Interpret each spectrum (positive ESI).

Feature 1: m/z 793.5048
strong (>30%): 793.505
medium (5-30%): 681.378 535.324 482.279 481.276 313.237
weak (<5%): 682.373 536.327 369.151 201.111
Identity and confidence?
Best ion formula, uncertain: C42H74NaO12+. Estimated probability 0.58. tR 11.4 min.
Possible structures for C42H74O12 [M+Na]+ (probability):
  CCCCC(CC)COC(=O)CCCCC(=O)OCC(C)COC(=O)CCCCC(=O)OCC(C)COC(=O)CCCCC(=O)OCC(CC)CCCC (in silico) 0.11
  something else 0.89
Fragment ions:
  201.111: C10H17O4+
  313.237: C18H33O4+
  369.151: C16H26NaO8+
  481.276: C24H42NaO8+
  681.378: C34H58NaO12+ loss of C8H16
  793.505: precursor

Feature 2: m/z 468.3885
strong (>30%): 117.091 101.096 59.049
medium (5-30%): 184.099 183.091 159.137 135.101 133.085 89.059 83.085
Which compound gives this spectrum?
Likely formula C24H50O7 ([M+NH4]+, ion C24H54NO7+). Likely class: Organooxygen compounds. Estimated probability 0.88. tR 10.2 min.
Fragment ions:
  59.049: C3H7O+
  83.085: C6H11+
  101.096: C6H13O+
  117.091: C6H13O2+
  135.101: C6H15O3+
  159.137: C9H19O2+

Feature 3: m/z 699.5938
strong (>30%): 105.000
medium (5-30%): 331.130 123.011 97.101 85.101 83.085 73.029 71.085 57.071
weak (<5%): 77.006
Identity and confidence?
Likely formula C42H82O5S ([M+H]+, ion C42H83O5S+). Likely class: Carboxylic acids and derivatives. Estimated probability 0.86. tR 12.1 min.
Possible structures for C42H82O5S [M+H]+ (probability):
  octadecyl 3-(3-octadecoxy-3-oxopropyl)sulfinylpropanoate, CCCCCCCCCCCCCCCCCCOC(=O)CCS(=O)CCC(=O)OCCCCCCCCCCCCCCCCCC 0.30
  CC(C)CCCCCCCCCCCCCCCOC(=O)CC[S+]([O-])CCC(=O)OCCCCCCCCCCCCCCCC(C)C (in silico) 0.03
  something else 0.67
Fragment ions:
  57.071: C4H9+
  71.085: C5H11+
  73.029: C3H5O2+
  77.006: C2H5OS+
  83.085: C6H11+
  85.101: C6H13+
  97.101: C7H13+
  105.000: C3H5O2S+
  123.011: C3H7O3S+

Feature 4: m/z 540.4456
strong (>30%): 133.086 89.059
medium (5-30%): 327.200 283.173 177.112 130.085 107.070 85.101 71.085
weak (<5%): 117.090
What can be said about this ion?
Tentatively CCCCCCCCCCCCCCOCCOCCOCCOCCOCCOCCOCCO or a related isomer (C28H58O8, [M+NH4]+). Estimated probability 0.59. tR 10.7 min.
Possible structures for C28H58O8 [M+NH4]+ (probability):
  CCCCCCCCCCCCCCOCCOCCOCCOCCOCCOCCOCCO 0.59
  something else 0.41
Fragment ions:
  71.085: C5H11+
  85.101: C6H13+
  107.070: C4H11O3+
  117.090: C6H13O2+
  327.200: C14H31O8+

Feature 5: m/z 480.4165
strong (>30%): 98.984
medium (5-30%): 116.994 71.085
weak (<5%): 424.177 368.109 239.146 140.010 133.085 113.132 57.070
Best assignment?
Best ion formula, uncertain: C26H59NO4P+. Estimated probability 0.50. tR 11.9 min.
Fragment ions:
  71.085: C5H11+
  98.984: H4O4P+

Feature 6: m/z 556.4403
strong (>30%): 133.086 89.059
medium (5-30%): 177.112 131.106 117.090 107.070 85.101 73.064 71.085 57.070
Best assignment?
Tentatively Octaethylene glycol monododecyl ether, CCCCCCCCCCCCOCCOCCOCCOCCOCCOCCOCCOCCO or a related isomer (C28H58O9, [M+NH4]+). Likely class: Organooxygen compounds. Estimated probability 0.55. tR 10.1 min.
Possible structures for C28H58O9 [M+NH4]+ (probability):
  Octaethylene glycol monododecyl ether, CCCCCCCCCCCCOCCOCCOCCOCCOCCOCCOCCOCCO 0.55
  something else 0.45
Fragment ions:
  57.070: C4H9+
  71.085: C5H11+
  73.064: C4H9O+
  85.101: C6H13+
  89.059: C4H9O2+
  107.070: C4H11O3+
  117.090: C6H13O2+
  131.106: C7H15O2+
  133.086: C6H13O3+
  177.112: C8H17O4+

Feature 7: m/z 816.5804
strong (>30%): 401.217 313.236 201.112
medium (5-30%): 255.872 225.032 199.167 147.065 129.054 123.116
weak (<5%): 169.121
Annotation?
Small ions: 147.065 C6H11O4+, 123.116 C9H15+. tR 11.4 min.

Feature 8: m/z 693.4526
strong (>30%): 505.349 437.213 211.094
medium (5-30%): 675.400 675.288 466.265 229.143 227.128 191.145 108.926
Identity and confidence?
Best ion formula, uncertain: C37H66NaO10+. tR 11.0 min.
Fragment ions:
  211.094: C9H16NaO4+
  229.143: C12H21O4+
  437.213: C21H34NaO8+
  505.349: C28H50NaO6+ loss of C9H16O4

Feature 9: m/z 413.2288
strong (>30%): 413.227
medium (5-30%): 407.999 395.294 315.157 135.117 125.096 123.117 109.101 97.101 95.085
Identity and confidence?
Best ion formula, uncertain: C23H34NaO5+. Estimated probability 0.58. tR 10.3 min.
Fragment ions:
  95.085: C7H11+
  97.101: C7H13+
  109.101: C8H13+
  123.117: C9H15+
  125.096: C8H13O+
  135.117: C10H15+
  315.157: C17H24NaO4+ loss of C6H10O
  413.227: precursor

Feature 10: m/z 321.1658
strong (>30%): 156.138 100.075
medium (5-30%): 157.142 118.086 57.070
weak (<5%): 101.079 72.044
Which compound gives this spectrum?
Mass differences fit C8H13NO5 to 118.086. Small ions: 156.138 C9H18NO+, 118.086 C5H12NO2+, 100.075 C5H10NO+, 57.070 C4H9+. Candidate ion formulas, none certain: C13H25N2O7+ (score 0.25, explains 88%); C14H29N2O2S2+ (score 0.16, explains 88%). tR 9.7 min.

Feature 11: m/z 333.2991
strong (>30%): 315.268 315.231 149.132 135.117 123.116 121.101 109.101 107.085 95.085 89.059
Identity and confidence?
Likely formula C19H40O4 ([M+H]+, ion C19H41O4+). This scan alone may not settle the call. Estimated probability 0.88. tR 10.5 min.
Possible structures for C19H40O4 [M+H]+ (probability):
  2-[2-(2-tridecoxyethoxy)ethoxy]ethanol, CCCCCCCCCCCCCOCCOCCOCCO 0.21
  something else 0.79
Fragment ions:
  95.085: C7H11+
  107.085: C8H11+
  109.101: C8H13+
  121.101: C9H13+
  123.116: C9H15+
  135.117: C10H15+ loss of C9H26O4
  149.132: C11H17+ loss of C8H24O4

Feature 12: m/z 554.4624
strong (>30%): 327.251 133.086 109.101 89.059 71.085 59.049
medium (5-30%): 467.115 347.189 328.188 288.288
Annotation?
Likely formula C29H60O8 ([M+NH4]+, ion C29H64NO8+). Likely class: Organooxygen compounds. This scan alone may not settle the call. Estimated probability 0.92. tR 10.8 min.
Possible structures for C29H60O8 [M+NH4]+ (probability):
  CCCCCCCCOCC(C)OCC(C)OCC(C)OCC(C)OCC(C)OCC(C)OCC(C)O (in silico) 0.11
  CCCCCCCCCCCCCCCOCCOCCOCCOCCOCCOCCOCCO 0.05
  CCCCCCCCCCCCOCC(C)OCC(C)OCC(C)OCCOCCOCCOCCO 0.04
  CCCCCCCCCCCOCC(C)OCC(C)OCC(C)OCC(C)OCCOCCOCCO (in silico) 0.03
  something else 0.77
Fragment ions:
  59.049: C3H7O+
  71.085: C5H11+
  109.101: C8H13+

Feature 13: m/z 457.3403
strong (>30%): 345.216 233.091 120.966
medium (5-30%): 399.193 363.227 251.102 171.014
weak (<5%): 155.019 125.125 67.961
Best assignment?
Likely Tris(2-ethylhexyl)phosphate, CCCCC(CC)COP(=O)(OCC(CC)CCCC)OCC(CC)CCCC (C24H51O4P, [M+Na]+). Likely class: Organic phosphoric acids and derivatives. Estimated probability 0.83. tR 11.9 min.
Possible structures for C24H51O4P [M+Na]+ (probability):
  Tris(2-ethylhexyl)phosphate, CCCCC(CC)COP(=O)(OCC(CC)CCCC)OCC(CC)CCCC 0.83
  trioctyl phosphate, CCCCCCCCOP(=O)(OCCCCCCCC)OCCCCCCCC 0.05
  something else 0.12
Fragment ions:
  233.091: C8H19NaO4P+
  345.216: C16H35NaO4P+ loss of C8H16

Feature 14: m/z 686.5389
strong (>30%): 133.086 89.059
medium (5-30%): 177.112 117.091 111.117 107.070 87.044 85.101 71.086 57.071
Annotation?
Tentatively CCCCCCCCCCCCCCCOCCOCCOCCOCCOCCOCCOCCOCCOCCOCCO or a related isomer (C35H72O11, [M+NH4]+). Likely class: Organooxygen compounds. Estimated probability 0.52. tR 10.9 min.
Possible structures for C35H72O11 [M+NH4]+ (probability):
  CCCCCCCCCCCCCCCOCCOCCOCCOCCOCCOCCOCCOCCOCCOCCO 0.40
  something else 0.60
Fragment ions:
  71.086: C5H11+
  85.101: C6H13+
  87.044: C4H7O2+
  89.059: C4H9O2+
  107.070: C4H11O3+
  111.117: C8H15+
  117.091: C6H13O2+
  133.086: C6H13O3+
  177.112: C8H17O4+

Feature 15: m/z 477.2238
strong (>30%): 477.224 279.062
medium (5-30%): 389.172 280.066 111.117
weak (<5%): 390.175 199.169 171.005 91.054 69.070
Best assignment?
Tentatively CC(C)C(=O)OCC(C)(C)C(OC(=O)c1ccccc1C(=O)OCc1ccccc1)C(C)C or a related isomer (C27H34O6, [M+Na]+). Estimated probability 0.56. tR 10.4 min.
Possible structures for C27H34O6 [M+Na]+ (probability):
  CC(C)C(=O)OCC(C)(C)C(OC(=O)c1ccccc1C(=O)OCc1ccccc1)C(C)C 0.56
  CCCC(=O)OCC(C)(C)C(OC(=O)c1ccccc1C(=O)OCc1ccccc1)C(C)C 0.08
  CC(C)C(=O)OC(C(C)C)C(C)(C)COC(=O)c1ccccc1C(=O)OCc1ccccc1 (in silico) 0.03
  something else 0.33
Fragment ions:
  69.070: C5H9+
  111.117: C8H15+
  279.062: C15H12NaO4+ loss of C12H22O2
  389.172: C23H26NaO4+ loss of C4H8O2
  477.224: precursor

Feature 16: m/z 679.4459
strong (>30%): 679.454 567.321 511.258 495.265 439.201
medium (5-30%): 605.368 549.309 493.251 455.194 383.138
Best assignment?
Best ion formula, uncertain: C42H64O5P+. Estimated probability 0.53. tR 12.1 min.
Possible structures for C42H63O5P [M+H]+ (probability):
  CC(C)(C)c1ccc(OP(=O)(Oc2ccc(C(C)(C)C)cc2C(C)(C)C)Oc2ccc(C(C)(C)CO)cc2C(C)(C)C)c(C(C)(C)C)c1 (in silico) 0.14
  something else 0.86
Fragment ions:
  439.201: C26H32O4P+
  495.265: C30H40O4P+ loss of C12H24O
  511.258: C30H40O5P+ loss of C12H24
  567.321: C34H48O5P+ loss of C8H16
  679.454: precursor

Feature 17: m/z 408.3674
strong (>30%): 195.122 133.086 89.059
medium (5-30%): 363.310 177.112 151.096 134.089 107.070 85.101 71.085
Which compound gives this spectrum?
Tentatively 2-[2-[2-(2-tetradecoxyethoxy)ethoxy]ethoxy]ethanol, CCCCCCCCCCCCCCOCCOCCOCCOCCO or a related isomer (C22H46O5, [M+NH4]+). Estimated probability 0.65. tR 10.1 min.
Possible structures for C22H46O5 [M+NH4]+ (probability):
  2-[2-[2-(2-tetradecoxyethoxy)ethoxy]ethoxy]ethanol, CCCCCCCCCCCCCCOCCOCCOCCOCCO 0.65
  something else 0.35
Fragment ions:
  71.085: C5H11+
  85.101: C6H13+
  107.070: C4H11O3+
  151.096: C6H15O4+
  195.122: C8H19O5+
  363.310: C20H43O5+ loss of C2H7N

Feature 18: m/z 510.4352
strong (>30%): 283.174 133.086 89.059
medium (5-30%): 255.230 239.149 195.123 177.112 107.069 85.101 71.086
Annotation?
Tentatively CCCCCCCCCCCCCCCOCCOCCOCCOCCOCCOCCO or a related isomer (C27H56O7, [M+NH4]+). Likely class: Organooxygen compounds. Estimated probability 0.50. tR 10.4 min.
Possible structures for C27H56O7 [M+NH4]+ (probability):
  CCCCCCCCCCCCCCCOCCOCCOCCOCCOCCOCCO 0.32
  something else 0.68
Fragment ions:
  71.086: C5H11+
  85.101: C6H13+
  107.069: C4H11O3+
  195.123: C8H19O5+
  239.149: C10H23O6+
  255.230: C16H31O2+
  283.174: C12H27O7+

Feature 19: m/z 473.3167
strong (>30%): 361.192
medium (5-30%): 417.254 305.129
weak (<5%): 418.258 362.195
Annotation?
Best ion formula, uncertain: C29H46O3P+. Likely class: Benzene and substituted derivatives. Estimated probability 0.72. tR 11.2 min.
Possible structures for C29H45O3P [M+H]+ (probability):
  CC(C)(C)c1ccc(OP(C)(=O)Oc2ccc(C(C)(C)C)cc2C(C)(C)C)c(C(C)(C)C)c1 0.30
  bis(2,4-ditert-butylphenyl) methyl phosphite, COP(Oc1ccc(C(C)(C)C)cc1C(C)(C)C)Oc1ccc(C(C)(C)C)cc1C(C)(C)C 0.11
  Cc1cc(C(C)(C)C)c(OP(O)Oc2ccc(C(C)(C)C)cc2C(C)(C)C)c(C(C)(C)C)c1 0.04
  Cc1cc(C(C)(C)C)cc(C(C)(C)C)c1OP(O)Oc1ccc(C(C)(C)C)cc1C(C)(C)C 0.03
  something else 0.52
Fragment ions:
  305.129: C17H22O3P+ loss of C12H24
  361.192: C21H30O3P+ loss of C8H16
  417.254: C25H38O3P+ loss of C4H8

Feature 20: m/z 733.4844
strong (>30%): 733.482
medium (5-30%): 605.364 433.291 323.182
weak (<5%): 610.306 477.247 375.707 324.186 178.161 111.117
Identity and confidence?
Likely formula C40H70O10 ([M+Na]+, ion C40H70NaO10+). Estimated probability 0.89. tR 11.1 min.
Fragment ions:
  111.117: C8H15+
  323.182: C16H28NaO5+
  433.291: C24H42NaO5+
  605.364: C32H54NaO9+ loss of C8H16O
  733.482: precursor

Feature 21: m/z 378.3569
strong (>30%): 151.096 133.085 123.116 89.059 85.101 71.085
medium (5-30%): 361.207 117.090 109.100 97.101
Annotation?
Likely formula C21H44O4 ([M+NH4]+, ion C21H48NO4+). Likely class: Organooxygen compounds. Estimated probability 0.74. tR 10.5 min.
Possible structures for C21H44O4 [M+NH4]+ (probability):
  2-[2-(2-pentadecoxyethoxy)ethoxy]ethanol, CCCCCCCCCCCCCCCOCCOCCOCCO 0.46
  something else 0.54
Fragment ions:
  71.085: C5H11+
  85.101: C6H13+
  97.101: C7H13+
  109.100: C8H13+
  117.090: C6H13O2+
  123.116: C9H15+
  151.096: C6H15O4+

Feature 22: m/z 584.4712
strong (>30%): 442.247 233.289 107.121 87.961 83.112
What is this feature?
The ion is C30H66NO9+. This scan alone may not settle the call. tR 10.6 min.

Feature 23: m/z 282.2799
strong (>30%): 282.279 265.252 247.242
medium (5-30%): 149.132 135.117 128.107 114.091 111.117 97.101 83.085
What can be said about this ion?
Tentatively the lipid FA 18:1 amide (C18H35NO, [M+H]+). Estimated probability 0.51. tR 10.5 min.
Fragment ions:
  83.085: C6H11+ loss of C12H25NO
  97.101: C7H13+ loss of C11H23NO
  111.117: C8H15+ loss of C10H21NO
  114.091: C6H12NO+ loss of C12H24
  128.107: C7H14NO+ loss of C11H22
  135.117: C10H15+ loss of C8H21NO
  149.132: C11H17+ loss of C7H19NO
  247.242: C18H31+ loss of H2O + NH3
  265.252: C18H33O+ loss of NH3
  282.279: precursor

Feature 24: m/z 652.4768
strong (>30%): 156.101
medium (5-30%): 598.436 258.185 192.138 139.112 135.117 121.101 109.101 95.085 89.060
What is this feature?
Best ion formula, uncertain: C37H66NO8+. This scan alone may not settle the call. Estimated probability 0.79. tR 10.8 min.
Fragment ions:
  95.085: C7H11+
  109.101: C8H13+
  121.101: C9H13+
  135.117: C10H15+
  139.112: C9H15O+
  156.101: C8H14NO2+
  192.138: C12H18NO+
  258.185: C17H24NO+

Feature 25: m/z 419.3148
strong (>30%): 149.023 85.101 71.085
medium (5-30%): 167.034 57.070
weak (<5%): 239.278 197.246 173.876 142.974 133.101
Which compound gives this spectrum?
Candidate ion formulas, none certain: C26H43O4+ (score 0.90, explains 60%). If right, neutral C26H42O4, [M+H]+. If C26H43O4+: fragments: 167.034 C8H7O4+, 149.023 C8H5O3+, 85.101 C6H13+, 71.085 C5H11+, 57.070 C4H9+. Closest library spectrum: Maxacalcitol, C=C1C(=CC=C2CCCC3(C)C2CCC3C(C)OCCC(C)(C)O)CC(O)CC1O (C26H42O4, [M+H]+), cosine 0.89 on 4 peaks; too weak to name it. tR 11.5 min.

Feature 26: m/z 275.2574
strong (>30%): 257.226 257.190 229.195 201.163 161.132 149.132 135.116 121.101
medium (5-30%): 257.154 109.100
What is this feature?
The ion is C16H35O3+. This scan alone may not settle the call. tR 10.2 min.

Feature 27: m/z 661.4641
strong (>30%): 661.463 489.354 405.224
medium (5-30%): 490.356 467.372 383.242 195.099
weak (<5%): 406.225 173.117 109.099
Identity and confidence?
Best ion formula, uncertain: C37H66NaO8+. tR 11.7 min.
Fragment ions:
  173.117: C9H17O3+
  195.099: C9H16NaO3+
  383.242: C21H35O6+
  405.224: C21H34NaO6+
  467.372: C28H51O5+ loss of C9H15NaO3
  489.354: C28H50NaO5+ loss of C9H16O3
  661.463: precursor

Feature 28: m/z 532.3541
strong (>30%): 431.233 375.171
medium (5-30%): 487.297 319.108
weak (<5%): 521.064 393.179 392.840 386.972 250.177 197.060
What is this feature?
Mass differences fit C2H7N to 487.297. Candidate ion formulas, none certain: C31H51NO4P+ (score 0.76, explains 58%). If right, neutral C31H50NO4P, [M+H]+. If C31H51NO4P+: peaks explained: 487.297 C29H44O4P+, 431.233 C25H36O4P+, 375.171 C21H28O4P+, 319.108 C17H20O4P+. tR 12.0 min.

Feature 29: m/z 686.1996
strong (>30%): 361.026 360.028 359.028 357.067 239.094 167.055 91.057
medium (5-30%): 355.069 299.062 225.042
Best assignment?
No confident match or formula. tR 11.8 min.

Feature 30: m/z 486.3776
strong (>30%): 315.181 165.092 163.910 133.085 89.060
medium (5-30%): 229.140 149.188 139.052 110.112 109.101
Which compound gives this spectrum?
Best ion formula, uncertain: C27H52NO6+. tR 10.0 min.

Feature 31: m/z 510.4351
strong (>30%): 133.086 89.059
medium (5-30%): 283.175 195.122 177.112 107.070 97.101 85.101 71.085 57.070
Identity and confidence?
Tentatively CCCCCCCCCCCCCCCOCCOCCOCCOCCOCCOCCO or a related isomer (C27H56O7, [M+NH4]+). Likely class: Organooxygen compounds. Estimated probability 0.64. tR 10.9 min.
Possible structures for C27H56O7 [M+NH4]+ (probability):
  CCCCCCCCCCCCCCCOCCOCCOCCOCCOCCOCCO 0.64
  something else 0.36
Fragment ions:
  57.070: C4H9+
  71.085: C5H11+
  85.101: C6H13+
  97.101: C7H13+
  107.070: C4H11O3+
  195.122: C8H19O5+
  283.175: C12H27O7+

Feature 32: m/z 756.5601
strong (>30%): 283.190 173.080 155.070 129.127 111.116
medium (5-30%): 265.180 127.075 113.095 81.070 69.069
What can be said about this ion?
Best ion formula, uncertain: C42H78NO10+. Estimated probability 0.51. tR 11.1 min.
Fragment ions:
  69.069: C5H9+
  81.070: C6H9+
  111.116: C8H15+
  113.095: C7H13O+
  127.075: C7H11O2+
  129.127: C8H17O+
  155.070: C8H11O3+
  173.080: C8H13O4+
  283.190: C16H27O4+

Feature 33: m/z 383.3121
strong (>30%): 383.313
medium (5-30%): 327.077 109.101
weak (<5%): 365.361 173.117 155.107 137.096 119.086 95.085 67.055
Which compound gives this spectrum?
The ion is C21H44NaO4+. Likely class: Organooxygen compounds. Another ion of the same compound would help confirm this. Estimated probability 0.97. tR 11.0 min.
Fragment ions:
  67.055: C5H7+
  95.085: C7H11+
  109.101: C8H13+
  119.086: C9H11+
  137.096: C9H13O+
  155.107: C9H15O2+
  173.117: C9H17O3+
  383.313: precursor

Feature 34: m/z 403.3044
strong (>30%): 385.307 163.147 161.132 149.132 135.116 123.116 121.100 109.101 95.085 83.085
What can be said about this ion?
Best ion formula, uncertain: C22H43O6+. Estimated probability 0.55. tR 10.6 min.
Fragment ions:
  83.085: C6H11+
  95.085: C7H11+
  109.101: C8H13+
  121.100: C9H13+
  123.116: C9H15+
  135.116: C10H15+
  149.132: C11H17+
  161.132: C12H17+
  163.147: C12H19+

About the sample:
Source given for the study: environmental samples
Instrument: LTQ Orbitrap Elite
Material: sea spray aerosol on filter
Project: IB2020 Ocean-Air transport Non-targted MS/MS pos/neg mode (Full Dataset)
